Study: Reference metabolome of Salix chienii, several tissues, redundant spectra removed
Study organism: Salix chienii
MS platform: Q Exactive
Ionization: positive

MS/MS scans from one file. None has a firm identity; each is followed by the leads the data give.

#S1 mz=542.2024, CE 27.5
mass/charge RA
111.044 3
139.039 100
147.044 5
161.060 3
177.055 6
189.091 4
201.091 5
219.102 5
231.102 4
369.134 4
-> Tentative composition C28H32NO10+.

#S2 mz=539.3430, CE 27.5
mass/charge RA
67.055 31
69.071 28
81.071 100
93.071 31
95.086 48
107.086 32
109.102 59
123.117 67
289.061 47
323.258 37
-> Fragments with one fitting formula: 123.117 C9H15+, 109.102 C8H13+, 107.086 C8H11+, 95.086 C7H11+, 93.071 C7H9+, 81.071 C6H9+, 69.071 C5H9+, 67.055 C5H7+. No formula scored well. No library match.

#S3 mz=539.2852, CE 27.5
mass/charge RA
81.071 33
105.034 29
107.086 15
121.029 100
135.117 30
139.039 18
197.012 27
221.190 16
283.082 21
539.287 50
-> Ion C28H43O10+, likely [M+H]+ of C28H42O10; structure open. Class: Prenol lipids.

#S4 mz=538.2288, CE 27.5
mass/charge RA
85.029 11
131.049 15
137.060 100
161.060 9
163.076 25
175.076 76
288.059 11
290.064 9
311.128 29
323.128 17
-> Tentatively COc1cc(C2Oc3c(OC)cc(C=CCO)cc3C2COC2OC(CO)C(O)C(O)C2O)ccc1O or a related isomer (C26H32O11, [M+NH4]+). Class: 2-arylbenzofuran flavonoids.
Chance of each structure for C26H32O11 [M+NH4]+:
  Dehydrodiconiferyl alcohol 4-O-beta-D-glucopyranoside, COc1cc(C2Oc3c(OC)cc(C=CCO)cc3C2CO)ccc1OC1OC(CO)C(O)C(O)C1O 30%
  COc1cc(C2Oc3c(OC)cc(C=CCO)cc3C2COC2OC(CO)C(O)C(O)C2O)ccc1O 5%
  COc1cc(C2Oc3c(OC)cc(C=CCOC4OC(CO)C(O)C(O)C4O)cc3C2CO)ccc1O 5%
  not listed 60%

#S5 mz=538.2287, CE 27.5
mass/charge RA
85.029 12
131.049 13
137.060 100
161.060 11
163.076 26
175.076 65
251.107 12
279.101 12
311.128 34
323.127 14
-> Tentatively COc1cc(C2Oc3c(OC)cc(C=CCO)cc3C2COC2OC(CO)C(O)C(O)C2O)ccc1O or a related isomer (C26H32O11, [M+NH4]+). Class: 2-arylbenzofuran flavonoids.
Chance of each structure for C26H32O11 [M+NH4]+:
  Dehydrodiconiferyl alcohol 4-O-beta-D-glucopyranoside, COc1cc(C2Oc3c(OC)cc(C=CCO)cc3C2CO)ccc1OC1OC(CO)C(O)C(O)C1O 30%
  COc1cc(C2Oc3c(OC)cc(C=CCO)cc3C2COC2OC(CO)C(O)C(O)C2O)ccc1O 5%
  COc1cc(C2Oc3c(OC)cc(C=CCOC4OC(CO)C(O)C(O)C4O)cc3C2CO)ccc1O 5%
  not listed 60%

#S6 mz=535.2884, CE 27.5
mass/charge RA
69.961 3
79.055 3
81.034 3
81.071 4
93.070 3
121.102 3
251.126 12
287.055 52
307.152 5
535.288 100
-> Fragments with one fitting formula: 121.102 C9H13+, 93.070 C7H9+, 81.071 C6H9+, 81.034 C5H5O+, 79.055 C6H7+. Candidate ion formulas, none certain: C27H44NaO9+ 0.28. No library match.

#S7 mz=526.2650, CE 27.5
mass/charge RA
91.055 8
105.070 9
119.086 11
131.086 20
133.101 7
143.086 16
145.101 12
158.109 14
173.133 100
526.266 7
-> Tentative composition C26H40NO10+. The call may need more than this one scan.

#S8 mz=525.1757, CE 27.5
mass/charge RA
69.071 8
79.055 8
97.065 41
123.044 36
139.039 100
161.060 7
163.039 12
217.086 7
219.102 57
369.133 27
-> Ion C28H29O10+, likely [M+H]+ of C28H28O10; structure open.

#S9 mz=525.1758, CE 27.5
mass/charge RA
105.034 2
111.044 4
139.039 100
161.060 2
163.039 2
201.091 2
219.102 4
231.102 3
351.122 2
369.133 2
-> Tentative composition C28H29O10+.

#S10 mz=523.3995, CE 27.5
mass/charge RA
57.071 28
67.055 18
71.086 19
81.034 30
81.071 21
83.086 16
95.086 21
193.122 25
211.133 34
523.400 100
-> Tentative composition C31H55O6+.

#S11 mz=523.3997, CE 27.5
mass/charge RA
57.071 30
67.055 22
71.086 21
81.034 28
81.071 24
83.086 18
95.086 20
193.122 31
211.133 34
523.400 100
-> Tentative composition C31H55O6+.

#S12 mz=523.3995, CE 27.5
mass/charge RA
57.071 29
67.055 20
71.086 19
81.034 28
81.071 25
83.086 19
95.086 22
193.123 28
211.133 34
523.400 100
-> Tentative composition C31H55O6+.

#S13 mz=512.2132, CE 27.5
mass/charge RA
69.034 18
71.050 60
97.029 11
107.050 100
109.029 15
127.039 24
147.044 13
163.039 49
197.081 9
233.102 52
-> Ion C24H34NO11+, likely [M+NH4]+ of C24H30O11; structure open.

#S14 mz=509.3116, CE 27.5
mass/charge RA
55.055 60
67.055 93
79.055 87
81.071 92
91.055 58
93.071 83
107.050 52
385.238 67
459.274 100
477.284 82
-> Tentative composition C28H45O8+.

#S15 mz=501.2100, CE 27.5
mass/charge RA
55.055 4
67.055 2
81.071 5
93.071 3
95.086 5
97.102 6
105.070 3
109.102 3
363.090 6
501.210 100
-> Tentative composition C25H34NaO9+.

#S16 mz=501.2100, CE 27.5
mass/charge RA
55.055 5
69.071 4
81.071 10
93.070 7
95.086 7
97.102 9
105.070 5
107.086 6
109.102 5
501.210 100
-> Tentative composition C25H34NaO9+.

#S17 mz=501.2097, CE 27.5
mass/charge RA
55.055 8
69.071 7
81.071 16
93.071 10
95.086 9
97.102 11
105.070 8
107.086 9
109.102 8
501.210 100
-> Tentative composition C25H34NaO9+.

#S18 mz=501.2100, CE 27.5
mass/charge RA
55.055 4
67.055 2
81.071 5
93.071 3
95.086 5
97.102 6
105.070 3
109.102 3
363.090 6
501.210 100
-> Tentative composition C25H34NaO9+.

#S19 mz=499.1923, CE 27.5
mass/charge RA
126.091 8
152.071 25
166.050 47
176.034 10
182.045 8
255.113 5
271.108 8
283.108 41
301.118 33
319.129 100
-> Losses from the precursor: C6H12O6 to 319.129. Ion C22H31N2O11+, likely [M+H]+ of C22H30N2O11; structure open.

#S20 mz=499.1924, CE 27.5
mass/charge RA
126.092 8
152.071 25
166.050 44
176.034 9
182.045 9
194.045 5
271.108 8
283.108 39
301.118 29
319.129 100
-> Losses from the precursor: C6H12O6 to 319.129. Ion C22H31N2O11+, likely [M+H]+ of C22H30N2O11; structure open.

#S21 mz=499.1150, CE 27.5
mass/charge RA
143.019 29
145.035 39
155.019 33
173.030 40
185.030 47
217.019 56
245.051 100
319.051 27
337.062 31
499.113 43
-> Losses from the precursor: C6H10O5 to 337.062, C6H12O6 to 319.051. No formula scored well. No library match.

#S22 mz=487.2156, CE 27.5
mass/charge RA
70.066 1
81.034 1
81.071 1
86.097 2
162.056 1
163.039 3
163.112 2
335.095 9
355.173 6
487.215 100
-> Losses from the precursor: C5H8O4 to 355.173, C12H20O10 to 163.112. Fragments with one fitting formula: 86.097 C5H12N+, 81.071 C6H9+, 81.034 C5H5O+, 70.066 C4H8N+. Often a marker: 86.097 (leucine or isoleucine immonium), 70.066 (proline immonium); isomers are possible. No formula scored well. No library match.

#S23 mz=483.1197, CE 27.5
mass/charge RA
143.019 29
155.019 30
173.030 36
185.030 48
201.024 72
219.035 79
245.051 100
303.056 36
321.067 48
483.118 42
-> Losses from the precursor: C6H10O5 to 321.067, C6H12O6 to 303.056. No formula scored well. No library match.

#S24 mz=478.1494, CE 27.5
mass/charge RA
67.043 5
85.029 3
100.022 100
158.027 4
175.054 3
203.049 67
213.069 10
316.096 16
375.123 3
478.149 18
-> Losses from the precursor: C6H10O5 to 316.096. Candidate ion formulas, none certain: C18H28N3O10S+ 0.56. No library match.

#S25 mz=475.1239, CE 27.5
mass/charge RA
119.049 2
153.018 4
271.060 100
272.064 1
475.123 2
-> Likely Apigenin 7-O-(6''-O-acetylglucoside), CC(=O)OCC1OC(Oc2cc(O)c3c(=O)cc(-c4ccc(O)cc4)oc3c2)C(O)C(O)C1O or a close isomer (C23H22O11, [M+H]+). Class: Flavonoids.

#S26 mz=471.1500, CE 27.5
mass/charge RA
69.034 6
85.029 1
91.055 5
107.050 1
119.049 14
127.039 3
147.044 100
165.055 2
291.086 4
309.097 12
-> Losses from the precursor: C6H10O5 to 309.097, C12H20O10 to 147.044. The ion is C21H27O12+.
Chance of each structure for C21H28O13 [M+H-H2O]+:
  O=C(C=Cc1ccc(O)cc1)OCC1OC(O)C(OC2OC(CO)C(O)C(O)C2O)C(O)C1O 13%
  O=C(C=Cc1ccc(O)cc1)OC1C(CO)OC(O)C(O)C1OC1OC(CO)C(O)C(O)C1O 7%
  O=C(C=Cc1ccc(O)cc1)OC1C(CO)OC(CO)(OC2OC(CO)C(O)C(O)C2O)C1O (in silico) 5%
  not listed 75%

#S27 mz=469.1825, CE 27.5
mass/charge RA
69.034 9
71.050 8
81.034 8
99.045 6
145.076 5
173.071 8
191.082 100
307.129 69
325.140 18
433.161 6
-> Losses from the precursor: C6H10O5 to 307.129. Tentative composition C21H29N2O10+.

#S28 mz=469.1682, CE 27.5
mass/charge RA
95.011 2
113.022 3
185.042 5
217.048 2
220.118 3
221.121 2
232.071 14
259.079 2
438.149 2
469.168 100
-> Tentatively COc1cc(C=CCO)cc(OC)c1OC(CO)COC1OC(CO)C(O)C(O)C1O or a related isomer (C20H30O11, [M+Na]+). Class: Organooxygen compounds.
Chance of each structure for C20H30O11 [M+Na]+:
  COc1cc(C=CCO)cc(OC)c1OC(CO)COC1OC(CO)C(O)C(O)C1O 60%
  not listed 40%

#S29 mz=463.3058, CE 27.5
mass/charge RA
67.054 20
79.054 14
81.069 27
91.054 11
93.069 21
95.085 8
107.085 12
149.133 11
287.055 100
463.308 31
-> The ion is C27H43O6+.

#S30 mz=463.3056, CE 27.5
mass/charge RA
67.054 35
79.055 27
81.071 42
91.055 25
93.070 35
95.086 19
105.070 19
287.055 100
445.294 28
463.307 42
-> Losses from the precursor: H2O to 445.294. The ion is C27H43O6+.
